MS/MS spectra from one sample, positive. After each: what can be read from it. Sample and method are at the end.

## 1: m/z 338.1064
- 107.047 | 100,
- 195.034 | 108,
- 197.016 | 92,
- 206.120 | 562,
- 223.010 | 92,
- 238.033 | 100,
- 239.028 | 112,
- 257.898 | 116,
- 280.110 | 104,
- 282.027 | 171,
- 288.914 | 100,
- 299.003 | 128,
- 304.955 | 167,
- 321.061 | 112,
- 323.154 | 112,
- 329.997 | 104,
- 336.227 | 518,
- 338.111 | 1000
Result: No confident formula. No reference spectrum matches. tR 1.6 min.

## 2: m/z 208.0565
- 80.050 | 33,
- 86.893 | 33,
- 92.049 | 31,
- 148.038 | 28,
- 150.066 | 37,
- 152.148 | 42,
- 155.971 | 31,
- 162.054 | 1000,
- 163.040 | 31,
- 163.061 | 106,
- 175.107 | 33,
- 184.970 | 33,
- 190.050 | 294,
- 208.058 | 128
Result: Candidate ion formulas, none certain: C8H11NNaO4+ 0.12. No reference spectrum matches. tR 1.6 min.

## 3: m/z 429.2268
- 89.062 | 112,
- 187.085 | 176,
- 187.108 | 115 C8H15N2O3+,
- 202.934 | 139,
- 213.050 | 122,
- 227.104 | 108,
- 279.067 | 105,
- 287.115 | 1000 C14H15N4O3+ loss of C7H14N2O,
- 288.118 | 247,
- 366.083 | 101,
- 366.955 | 115,
- 379.042 | 101,
- 392.217 | 132,
- 407.062 | 122,
- 412.208 | 142,
- 413.190 | 115 C20H25N6O4+ loss of CH4,
- 425.718 | 112,
- 429.226 | 392 precursor
Result: Tentative composition C21H29N6O4+. This scan alone may not settle the call. Confidence 0.53. tR 3.0 min.

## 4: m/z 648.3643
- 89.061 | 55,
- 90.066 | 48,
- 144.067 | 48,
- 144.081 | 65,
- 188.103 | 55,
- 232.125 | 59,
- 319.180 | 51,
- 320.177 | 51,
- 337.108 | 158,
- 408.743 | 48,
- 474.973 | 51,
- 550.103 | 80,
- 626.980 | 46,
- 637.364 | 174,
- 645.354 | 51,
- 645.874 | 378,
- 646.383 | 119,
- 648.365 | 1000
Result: By mass alone: 144.081 C10H10N+. No confident formula. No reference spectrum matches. tR 3.5 min.

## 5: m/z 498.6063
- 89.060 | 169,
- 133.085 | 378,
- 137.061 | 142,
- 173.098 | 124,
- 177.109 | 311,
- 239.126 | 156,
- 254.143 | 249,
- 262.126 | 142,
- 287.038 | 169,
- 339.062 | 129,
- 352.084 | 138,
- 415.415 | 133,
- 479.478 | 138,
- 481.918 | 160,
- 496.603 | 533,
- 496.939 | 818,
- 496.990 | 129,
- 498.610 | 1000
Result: By mass alone: 89.060 C4H9O2+. No confident formula. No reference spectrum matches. tR 3.6 min.

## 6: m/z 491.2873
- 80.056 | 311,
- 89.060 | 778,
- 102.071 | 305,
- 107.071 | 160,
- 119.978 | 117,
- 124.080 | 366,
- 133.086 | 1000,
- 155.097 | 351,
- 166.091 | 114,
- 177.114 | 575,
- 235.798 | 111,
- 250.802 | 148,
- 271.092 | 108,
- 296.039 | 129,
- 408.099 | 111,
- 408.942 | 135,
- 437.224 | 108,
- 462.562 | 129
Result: By mass alone: 107.071 C4H11O3+, 89.060 C4H9O2+. No confident formula. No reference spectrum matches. tR 3.7 min.

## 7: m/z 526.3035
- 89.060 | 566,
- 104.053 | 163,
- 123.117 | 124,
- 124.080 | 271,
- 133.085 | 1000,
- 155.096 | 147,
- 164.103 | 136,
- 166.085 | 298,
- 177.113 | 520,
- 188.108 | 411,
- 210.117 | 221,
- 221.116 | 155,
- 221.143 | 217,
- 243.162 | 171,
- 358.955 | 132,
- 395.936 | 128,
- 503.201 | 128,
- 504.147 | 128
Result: By mass alone: 123.117 C9H15+, 89.060 C4H9O2+. No confident formula. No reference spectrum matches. tR 3.7 min.

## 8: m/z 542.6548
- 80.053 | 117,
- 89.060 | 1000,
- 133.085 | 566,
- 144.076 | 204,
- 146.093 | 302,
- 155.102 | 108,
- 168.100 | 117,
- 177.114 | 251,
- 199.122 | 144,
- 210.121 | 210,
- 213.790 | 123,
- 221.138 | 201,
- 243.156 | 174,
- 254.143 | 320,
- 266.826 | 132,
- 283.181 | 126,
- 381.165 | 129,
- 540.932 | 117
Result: By mass alone: 144.076 C5H10N3O2+, 89.060 C4H9O2+. No confident formula. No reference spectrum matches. tR 3.8 min.

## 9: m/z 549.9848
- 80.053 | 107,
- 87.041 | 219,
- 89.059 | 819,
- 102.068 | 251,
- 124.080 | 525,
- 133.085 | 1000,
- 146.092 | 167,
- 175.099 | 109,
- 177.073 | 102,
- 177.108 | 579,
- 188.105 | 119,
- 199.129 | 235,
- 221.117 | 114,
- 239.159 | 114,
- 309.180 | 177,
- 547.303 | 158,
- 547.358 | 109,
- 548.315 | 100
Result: By mass alone: 146.092 C5H12N3O2+, 89.059 C4H9O2+. No confident formula. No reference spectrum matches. tR 3.8 min.

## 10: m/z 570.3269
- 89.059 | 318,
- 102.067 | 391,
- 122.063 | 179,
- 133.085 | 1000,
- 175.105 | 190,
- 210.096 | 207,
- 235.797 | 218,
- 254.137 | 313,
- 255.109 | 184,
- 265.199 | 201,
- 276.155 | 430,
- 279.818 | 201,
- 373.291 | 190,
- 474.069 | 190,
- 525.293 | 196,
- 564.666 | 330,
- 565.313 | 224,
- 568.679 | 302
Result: By mass alone: 89.059 C4H9O2+. Candidate ion formulas, none certain: C29H48NO10+ 0.19. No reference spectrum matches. tR 3.8 min.

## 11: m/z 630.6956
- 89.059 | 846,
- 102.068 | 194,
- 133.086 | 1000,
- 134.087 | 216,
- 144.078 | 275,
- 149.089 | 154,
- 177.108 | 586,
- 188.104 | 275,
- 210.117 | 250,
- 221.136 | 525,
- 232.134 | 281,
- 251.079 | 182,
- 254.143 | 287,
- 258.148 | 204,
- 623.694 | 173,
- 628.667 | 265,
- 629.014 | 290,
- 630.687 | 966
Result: By mass alone: 89.059 C4H9O2+. No confident formula. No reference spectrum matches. tR 3.9 min.

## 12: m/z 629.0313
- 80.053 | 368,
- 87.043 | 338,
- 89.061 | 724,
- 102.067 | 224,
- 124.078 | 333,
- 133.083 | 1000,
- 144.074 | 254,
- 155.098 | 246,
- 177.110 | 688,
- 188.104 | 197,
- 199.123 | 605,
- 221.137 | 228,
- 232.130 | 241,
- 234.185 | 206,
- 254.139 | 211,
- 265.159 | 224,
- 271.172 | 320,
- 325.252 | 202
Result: By mass alone: 89.061 C4H9O2+, 87.043 C4H7O2+. No confident formula. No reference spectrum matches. tR 3.9 min.

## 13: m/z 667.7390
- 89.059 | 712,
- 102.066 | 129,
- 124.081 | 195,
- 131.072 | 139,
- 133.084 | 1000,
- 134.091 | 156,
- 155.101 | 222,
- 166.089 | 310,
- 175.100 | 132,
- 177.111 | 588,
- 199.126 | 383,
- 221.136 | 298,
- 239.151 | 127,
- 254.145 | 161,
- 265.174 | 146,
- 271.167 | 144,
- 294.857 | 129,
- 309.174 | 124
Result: By mass alone: 89.059 C4H9O2+. No confident formula. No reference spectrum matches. tR 3.9 min.

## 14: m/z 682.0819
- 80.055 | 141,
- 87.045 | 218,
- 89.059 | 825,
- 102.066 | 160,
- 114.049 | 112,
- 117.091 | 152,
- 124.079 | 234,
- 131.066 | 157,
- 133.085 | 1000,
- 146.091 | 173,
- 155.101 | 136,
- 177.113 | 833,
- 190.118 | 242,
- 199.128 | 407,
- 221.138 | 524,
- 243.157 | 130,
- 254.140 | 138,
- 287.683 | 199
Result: By mass alone: 146.091 C5H12N3O2+, 89.059 C4H9O2+, 87.045 C4H7O2+. No confident formula. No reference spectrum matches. tR 3.9 min.

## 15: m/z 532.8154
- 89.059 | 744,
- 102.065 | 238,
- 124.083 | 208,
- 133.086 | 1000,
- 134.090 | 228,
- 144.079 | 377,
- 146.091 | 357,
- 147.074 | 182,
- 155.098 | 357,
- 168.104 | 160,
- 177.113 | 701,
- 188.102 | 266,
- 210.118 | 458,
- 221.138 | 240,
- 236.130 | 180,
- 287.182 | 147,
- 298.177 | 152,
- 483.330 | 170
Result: By mass alone: 102.065 C3H8N3O+, 89.059 C4H9O2+. No confident formula. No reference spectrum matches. tR 3.9 min.

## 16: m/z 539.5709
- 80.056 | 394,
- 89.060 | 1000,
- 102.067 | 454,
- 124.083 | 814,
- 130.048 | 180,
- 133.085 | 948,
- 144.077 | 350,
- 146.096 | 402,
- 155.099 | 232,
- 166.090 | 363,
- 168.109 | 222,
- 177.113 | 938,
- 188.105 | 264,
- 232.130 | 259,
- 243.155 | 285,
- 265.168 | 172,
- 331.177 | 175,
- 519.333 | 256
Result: By mass alone: 89.060 C4H9O2+. No confident formula. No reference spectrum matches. tR 4.0 min.

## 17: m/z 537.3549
- 80.055 | 201,
- 87.045 | 434 C4H7O2+,
- 89.059 | 1000,
- 102.068 | 276,
- 124.080 | 387,
- 131.074 | 172,
- 133.086 | 917,
- 144.080 | 141 C10H10N+,
- 146.097 | 245 C10H12N+,
- 147.078 | 170,
- 166.090 | 231,
- 168.107 | 151,
- 177.110 | 547,
- 188.101 | 325,
- 199.125 | 297,
- 210.118 | 163,
- 221.137 | 399,
- 519.349 | 125
Result: Tentatively Gln-CA, CC(CCC(=O)NC(CCC(N)=O)C(=O)O)C1CCC2C3C(O)CC4CC(O)CCC4(C)C3CC(O)C12C or a related isomer (C29H48N2O7, [M+H]+). This scan alone may not settle the call. Confidence 0.65. tR 4.0 min.
Candidates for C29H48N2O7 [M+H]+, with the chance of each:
Gln-CA, CC(CCC(=O)NC(CCC(N)=O)C(=O)O)C1CCC2C3C(O)CC4CC(O)CCC4(C)C3CC(O)C12C (10%)
none of these (90%)

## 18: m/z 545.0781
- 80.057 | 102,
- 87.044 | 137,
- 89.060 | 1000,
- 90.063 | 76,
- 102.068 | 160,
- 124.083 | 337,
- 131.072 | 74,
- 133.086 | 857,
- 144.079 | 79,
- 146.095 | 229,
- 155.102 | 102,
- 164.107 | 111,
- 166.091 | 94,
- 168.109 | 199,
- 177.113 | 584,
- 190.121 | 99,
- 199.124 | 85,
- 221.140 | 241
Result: By mass alone: 89.060 C4H9O2+, 87.044 C4H7O2+. No confident formula. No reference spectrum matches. tR 4.0 min.

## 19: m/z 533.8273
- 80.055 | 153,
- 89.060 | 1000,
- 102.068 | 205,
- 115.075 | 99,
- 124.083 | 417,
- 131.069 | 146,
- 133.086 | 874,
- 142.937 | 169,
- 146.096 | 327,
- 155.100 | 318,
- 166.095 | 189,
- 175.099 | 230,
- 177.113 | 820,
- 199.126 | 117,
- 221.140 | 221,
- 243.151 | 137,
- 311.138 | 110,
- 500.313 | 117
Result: By mass alone: 146.096 C10H12N+, 89.060 C4H9O2+. No confident formula. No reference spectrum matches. tR 4.0 min.

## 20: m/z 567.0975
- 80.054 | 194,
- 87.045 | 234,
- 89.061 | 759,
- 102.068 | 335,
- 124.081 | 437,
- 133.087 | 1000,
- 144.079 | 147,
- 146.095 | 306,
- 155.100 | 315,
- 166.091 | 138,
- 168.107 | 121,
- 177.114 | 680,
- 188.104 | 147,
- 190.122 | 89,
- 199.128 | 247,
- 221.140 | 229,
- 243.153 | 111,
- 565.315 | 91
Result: By mass alone: 89.061 C4H9O2+, 87.045 C4H7O2+. No confident formula. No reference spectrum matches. tR 4.0 min.

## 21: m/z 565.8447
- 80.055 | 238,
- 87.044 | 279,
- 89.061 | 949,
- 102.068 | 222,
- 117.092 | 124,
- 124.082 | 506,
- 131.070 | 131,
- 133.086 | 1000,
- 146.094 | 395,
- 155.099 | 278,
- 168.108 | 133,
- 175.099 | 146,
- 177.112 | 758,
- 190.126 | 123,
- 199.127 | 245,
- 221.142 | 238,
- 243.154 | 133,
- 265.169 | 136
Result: By mass alone: 89.061 C4H9O2+, 87.044 C4H7O2+. No confident formula. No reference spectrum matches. tR 4.0 min.

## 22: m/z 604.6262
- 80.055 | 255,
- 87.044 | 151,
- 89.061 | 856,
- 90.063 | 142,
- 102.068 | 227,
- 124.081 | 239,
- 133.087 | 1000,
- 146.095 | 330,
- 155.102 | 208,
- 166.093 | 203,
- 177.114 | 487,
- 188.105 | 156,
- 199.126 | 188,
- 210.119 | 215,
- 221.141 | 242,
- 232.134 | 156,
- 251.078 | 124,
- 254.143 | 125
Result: By mass alone: 89.061 C4H9O2+, 87.044 C4H7O2+. No confident formula. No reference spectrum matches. tR 4.0 min.

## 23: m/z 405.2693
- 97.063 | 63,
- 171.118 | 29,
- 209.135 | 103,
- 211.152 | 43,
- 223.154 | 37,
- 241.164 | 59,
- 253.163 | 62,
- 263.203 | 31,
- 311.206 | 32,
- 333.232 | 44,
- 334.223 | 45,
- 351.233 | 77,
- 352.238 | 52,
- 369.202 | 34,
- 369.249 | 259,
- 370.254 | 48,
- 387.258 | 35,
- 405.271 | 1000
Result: Mass differences fit H2O to 387.258, 2 H2O to 369.249. By mass alone: 171.118 C13H15+. No confident formula. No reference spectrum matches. tR 4.1 min.

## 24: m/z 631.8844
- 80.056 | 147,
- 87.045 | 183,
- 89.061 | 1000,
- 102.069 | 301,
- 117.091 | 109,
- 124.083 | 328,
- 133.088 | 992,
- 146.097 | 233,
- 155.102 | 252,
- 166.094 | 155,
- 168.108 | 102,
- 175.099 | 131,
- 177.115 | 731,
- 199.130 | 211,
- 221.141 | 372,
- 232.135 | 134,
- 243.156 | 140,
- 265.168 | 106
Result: By mass alone: 146.097 C10H12N+, 87.045 C4H7O2+. No confident formula. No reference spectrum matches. tR 4.1 min.

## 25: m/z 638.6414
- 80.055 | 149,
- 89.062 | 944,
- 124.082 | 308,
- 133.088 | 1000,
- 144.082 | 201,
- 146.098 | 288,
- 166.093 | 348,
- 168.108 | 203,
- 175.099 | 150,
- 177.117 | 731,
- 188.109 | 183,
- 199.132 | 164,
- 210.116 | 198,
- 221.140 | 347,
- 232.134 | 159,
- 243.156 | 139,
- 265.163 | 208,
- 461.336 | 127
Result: No confident formula. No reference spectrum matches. tR 4.1 min.

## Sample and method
Organism or sample type: Homo sapiens
Mass spectrometer: impact
Preparation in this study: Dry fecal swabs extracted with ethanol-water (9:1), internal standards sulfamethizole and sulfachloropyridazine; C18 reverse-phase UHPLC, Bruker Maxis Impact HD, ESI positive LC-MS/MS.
Material: feces
Method: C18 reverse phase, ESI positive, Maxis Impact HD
Clinical group: healthy
Extract: ethanol-water (9:1)
Time: day 2
Dataset: Malawi Legume Study
